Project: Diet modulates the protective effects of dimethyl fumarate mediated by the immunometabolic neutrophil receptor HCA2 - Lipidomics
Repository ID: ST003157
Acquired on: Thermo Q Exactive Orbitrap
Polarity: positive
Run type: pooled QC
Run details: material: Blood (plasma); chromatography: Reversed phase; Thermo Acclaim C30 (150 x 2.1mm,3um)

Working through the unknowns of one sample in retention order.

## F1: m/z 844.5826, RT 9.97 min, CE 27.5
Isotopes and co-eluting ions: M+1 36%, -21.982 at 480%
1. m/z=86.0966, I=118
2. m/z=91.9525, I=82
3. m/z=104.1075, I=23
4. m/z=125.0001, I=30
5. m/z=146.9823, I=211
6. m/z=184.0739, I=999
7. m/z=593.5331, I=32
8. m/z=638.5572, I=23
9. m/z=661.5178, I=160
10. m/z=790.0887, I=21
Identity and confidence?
Best ion formula, uncertain: C49H83NO8P+.
Assigned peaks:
  86.0966 C5H12N+
  184.0739 C5H15NO4P+

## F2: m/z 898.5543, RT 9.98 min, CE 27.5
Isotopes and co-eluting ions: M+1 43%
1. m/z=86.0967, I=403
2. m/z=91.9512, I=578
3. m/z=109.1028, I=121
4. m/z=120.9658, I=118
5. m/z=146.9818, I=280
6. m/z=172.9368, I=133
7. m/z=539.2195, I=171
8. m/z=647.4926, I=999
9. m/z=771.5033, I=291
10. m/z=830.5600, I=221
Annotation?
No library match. No formula scored well. Fragments with one fitting formula: 109.1028 C8H13+, 86.0967 C5H12N+. Possible markers: 86.0967 (leucine or isoleucine immonium).

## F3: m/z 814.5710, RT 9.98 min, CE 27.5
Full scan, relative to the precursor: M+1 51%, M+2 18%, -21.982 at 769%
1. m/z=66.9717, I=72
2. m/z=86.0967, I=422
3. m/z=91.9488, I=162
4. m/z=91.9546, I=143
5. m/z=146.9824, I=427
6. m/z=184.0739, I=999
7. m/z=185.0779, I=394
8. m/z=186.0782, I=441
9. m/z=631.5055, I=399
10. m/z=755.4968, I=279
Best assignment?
Best ion formula, uncertain: C46H82NNaO7P+. Class: Glycerophospholipids. This scan alone may not settle the call. (p = 0.88).
Assigned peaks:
  86.0967 C5H12N+
  146.9824 C2H5NaO4P+
  755.4968 C43H73NaO7P+ (C3H9N lost)

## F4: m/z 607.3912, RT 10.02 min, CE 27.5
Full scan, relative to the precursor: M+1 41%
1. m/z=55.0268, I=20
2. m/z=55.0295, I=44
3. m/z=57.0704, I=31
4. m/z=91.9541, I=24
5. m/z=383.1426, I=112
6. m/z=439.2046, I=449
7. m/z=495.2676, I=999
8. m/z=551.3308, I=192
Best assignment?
C38H56O4P+; most likely C38H55O4P as [M+H]+. No structure assigned. (p = 0.88).
Ranked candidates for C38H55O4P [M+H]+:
  CC(C)(C)c1ccc(OP(=O)(Oc2ccc(C(C)(C)C)cc2C(C)(C)C)Oc2ccc(C(C)(C)C)cc2C(C)(C)C)cc1 (in silico), p=0.16
  (2-tert-butylphenyl) bis(2,4-ditert-butylphenyl) phosphate, CC(C)(C)c1ccc(OP(=O)(Oc2ccccc2C(C)(C)C)Oc2ccc(C(C)(C)C)cc2C(C)(C)C)c(C(C)(C)C)c1, p=0.04
  other, p=0.80
Assigned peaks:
  383.1426 C22H24O4P+
  439.2046 C26H32O4P+
  495.2676 C30H40O4P+
  551.3308 C34H48O4P+ (C4H8 lost)

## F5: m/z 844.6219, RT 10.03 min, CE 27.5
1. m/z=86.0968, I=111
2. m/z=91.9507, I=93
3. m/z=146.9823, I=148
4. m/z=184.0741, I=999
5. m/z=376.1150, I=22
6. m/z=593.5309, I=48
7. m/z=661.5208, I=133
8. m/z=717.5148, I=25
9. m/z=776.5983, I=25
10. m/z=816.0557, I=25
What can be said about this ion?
Tentatively the lipid PC O-42:8 (C50H86NO7P, [M+H]+). This scan alone may not settle the call. (p = 0.69) The spectrum may be mixed.
Assigned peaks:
  86.0968 C5H12N+
  184.0741 C5H15NO4P+

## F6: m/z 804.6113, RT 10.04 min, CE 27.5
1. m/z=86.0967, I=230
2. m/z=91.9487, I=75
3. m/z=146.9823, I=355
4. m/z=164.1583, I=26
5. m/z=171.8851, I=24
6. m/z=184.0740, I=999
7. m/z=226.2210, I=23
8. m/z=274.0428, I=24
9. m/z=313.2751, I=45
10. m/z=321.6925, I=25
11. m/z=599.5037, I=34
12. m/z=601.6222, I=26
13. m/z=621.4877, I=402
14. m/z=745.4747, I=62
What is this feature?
Best ion formula, uncertain: C44H87NO9P+. Class: Glycerophospholipids. This scan alone may not settle the call. (p = 0.78) The spectrum may be mixed.
Assigned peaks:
  86.0967 C5H12N+
  184.0740 C5H15NO4P+
  313.2751 C19H37O3+
  621.4877 C34H70O7P+

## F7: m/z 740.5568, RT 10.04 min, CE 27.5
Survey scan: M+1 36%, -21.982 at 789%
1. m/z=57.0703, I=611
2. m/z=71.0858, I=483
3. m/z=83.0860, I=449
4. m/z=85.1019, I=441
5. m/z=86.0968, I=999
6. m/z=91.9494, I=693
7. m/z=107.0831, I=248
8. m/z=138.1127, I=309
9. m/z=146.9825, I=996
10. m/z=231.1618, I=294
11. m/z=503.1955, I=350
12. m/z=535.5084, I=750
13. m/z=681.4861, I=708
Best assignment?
C40H80NNaO7P+; most likely C40H80NO7P as [M+Na]+. No structure assigned. (p = 0.87).
Assigned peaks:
  57.0703 C4H9+
  71.0858 C5H11+
  83.0860 C6H11+
  85.1019 C6H13+
  86.0968 C5H12N+
  146.9825 C2H5NaO4P+
  681.4861 C37H71NaO7P+ (C3H9N lost)

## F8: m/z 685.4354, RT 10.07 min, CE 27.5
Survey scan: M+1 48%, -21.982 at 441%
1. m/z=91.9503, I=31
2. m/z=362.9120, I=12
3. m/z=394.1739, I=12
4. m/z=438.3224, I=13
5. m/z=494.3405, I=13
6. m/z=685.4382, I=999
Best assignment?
Best ion formula, uncertain: C42H63NaO4P+. Another ion of the same compound would help confirm this.

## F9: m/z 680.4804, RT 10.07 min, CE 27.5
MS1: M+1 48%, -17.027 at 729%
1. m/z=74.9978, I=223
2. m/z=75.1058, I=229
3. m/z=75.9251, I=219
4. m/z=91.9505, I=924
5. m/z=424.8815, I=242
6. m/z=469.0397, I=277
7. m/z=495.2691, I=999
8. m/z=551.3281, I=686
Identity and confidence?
The ion is C42H67NO4P+. Another ion of the same compound would help confirm this. Some main peaks are unassigned, so the spectrum may be mixed.

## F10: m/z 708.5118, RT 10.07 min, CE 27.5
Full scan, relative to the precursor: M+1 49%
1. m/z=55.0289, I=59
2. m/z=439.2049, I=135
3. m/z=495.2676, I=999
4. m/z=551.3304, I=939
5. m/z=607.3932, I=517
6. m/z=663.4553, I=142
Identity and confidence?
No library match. No formula scored well. Losses from the precursor: C2H7N to 663.4553. Fragments with one fitting formula: 55.0289 C2H3N2+.

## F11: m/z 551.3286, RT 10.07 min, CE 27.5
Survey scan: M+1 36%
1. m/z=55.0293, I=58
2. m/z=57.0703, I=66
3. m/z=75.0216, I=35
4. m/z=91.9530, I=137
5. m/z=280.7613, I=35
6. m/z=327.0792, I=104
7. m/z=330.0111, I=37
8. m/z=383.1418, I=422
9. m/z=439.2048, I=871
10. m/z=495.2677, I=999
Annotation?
[M+H]+ of C34H47O4P; best candidate, uncertain: bis(2,4-ditert-butylphenyl) phenyl phosphate, CC(C)(C)c1ccc(OP(=O)(Oc2ccccc2)Oc2ccc(C(C)(C)C)cc2C(C)(C)C)c(C(C)(C)C)c1. (p = 0.54).
Ranked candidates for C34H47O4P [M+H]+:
  bis(2,4-ditert-butylphenyl) phenyl phosphate, CC(C)(C)c1ccc(OP(=O)(Oc2ccccc2)Oc2ccc(C(C)(C)C)cc2C(C)(C)C)c(C(C)(C)C)c1, p=0.54
  other, p=0.46
Assigned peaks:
  57.0703 C4H9+
  327.0792 C18H16O4P+
  383.1418 C22H24O4P+
  439.2048 C26H32O4P+
  495.2677 C30H40O4P+ (C4H8 lost)

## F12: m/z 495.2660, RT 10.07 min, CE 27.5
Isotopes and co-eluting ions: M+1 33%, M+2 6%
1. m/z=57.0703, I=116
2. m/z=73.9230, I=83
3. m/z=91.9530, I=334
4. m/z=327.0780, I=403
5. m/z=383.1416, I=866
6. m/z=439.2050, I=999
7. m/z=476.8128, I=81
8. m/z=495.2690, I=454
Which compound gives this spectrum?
[M+H]+ of C30H39O4P; best candidate, uncertain: tris(4-tert-butylphenyl) phosphate, CC(C)(C)c1ccc(OP(=O)(Oc2ccc(C(C)(C)C)cc2)Oc2ccc(C(C)(C)C)cc2)cc1. Class: Organic phosphoric acids and derivatives. (p = 0.51).
Ranked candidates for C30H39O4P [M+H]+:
  tris(4-tert-butylphenyl) phosphate, CC(C)(C)c1ccc(OP(=O)(Oc2ccc(C(C)(C)C)cc2)Oc2ccc(C(C)(C)C)cc2)cc1, p=0.51
  Tris(tert-butylphenyl) phosphate, CC(C)(C)c1ccccc1OP(=O)(Oc1ccccc1C(C)(C)C)Oc1ccccc1C(C)(C)C, p=0.09
  tris[4-(2-methylpropyl)phenyl] phosphate, CC(C)Cc1ccc(OP(=O)(Oc2ccc(CC(C)C)cc2)Oc2ccc(CC(C)C)cc2)cc1, p=0.06
  other, p=0.34
Assigned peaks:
  57.0703 C4H9+
  327.0780 C18H16O4P+
  383.1416 C22H24O4P+
  439.2050 C26H32O4P+ (C4H8 lost)
  495.2690 C30H40O4P+ precursor

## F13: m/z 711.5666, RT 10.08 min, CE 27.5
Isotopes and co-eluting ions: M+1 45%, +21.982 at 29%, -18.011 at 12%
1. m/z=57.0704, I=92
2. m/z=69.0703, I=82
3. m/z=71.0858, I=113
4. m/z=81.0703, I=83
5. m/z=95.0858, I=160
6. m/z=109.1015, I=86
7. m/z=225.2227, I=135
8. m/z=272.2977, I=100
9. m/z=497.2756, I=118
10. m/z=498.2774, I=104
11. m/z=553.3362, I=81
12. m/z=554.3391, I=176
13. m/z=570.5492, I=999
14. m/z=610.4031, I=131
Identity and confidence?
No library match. No formula scored well. Losses from the precursor: C2H8NO4P to 570.5492. Fragments with one fitting formula: 109.1015 C8H13+, 95.0858 C7H11+, 81.0703 C6H9+, 71.0858 C5H11+, 69.0703 C5H9+, 57.0704 C4H9+.

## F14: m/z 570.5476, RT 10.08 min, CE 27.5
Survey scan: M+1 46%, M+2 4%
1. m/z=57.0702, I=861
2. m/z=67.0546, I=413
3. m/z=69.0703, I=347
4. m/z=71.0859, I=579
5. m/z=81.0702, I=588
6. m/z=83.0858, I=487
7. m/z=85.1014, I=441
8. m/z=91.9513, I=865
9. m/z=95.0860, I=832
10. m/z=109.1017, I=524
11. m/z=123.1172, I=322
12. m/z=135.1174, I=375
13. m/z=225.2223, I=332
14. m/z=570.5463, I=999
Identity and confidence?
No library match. No formula scored well. Fragments with one fitting formula: 135.1174 C10H15+, 123.1172 C9H15+, 109.1017 C8H13+, 95.0860 C7H11+, 85.1014 C6H13+, 83.0858 C6H11+, 81.0702 C6H9+, 71.0859 C5H11+, 69.0703 C5H9+, 67.0546 C5H7+, 57.0702 C4H9+.

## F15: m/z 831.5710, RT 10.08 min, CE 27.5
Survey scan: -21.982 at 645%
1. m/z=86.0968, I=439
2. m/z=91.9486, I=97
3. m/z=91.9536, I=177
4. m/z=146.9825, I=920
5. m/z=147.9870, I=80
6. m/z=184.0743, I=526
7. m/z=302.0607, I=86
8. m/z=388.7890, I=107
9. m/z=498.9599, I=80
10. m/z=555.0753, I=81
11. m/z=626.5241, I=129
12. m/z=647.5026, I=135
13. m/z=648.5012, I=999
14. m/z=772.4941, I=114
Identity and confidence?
Probably PC 38:5, C46H82NO8P, as [M+Na]+. What was isolated is the M+1 isotope of that ion. (p = 0.85)
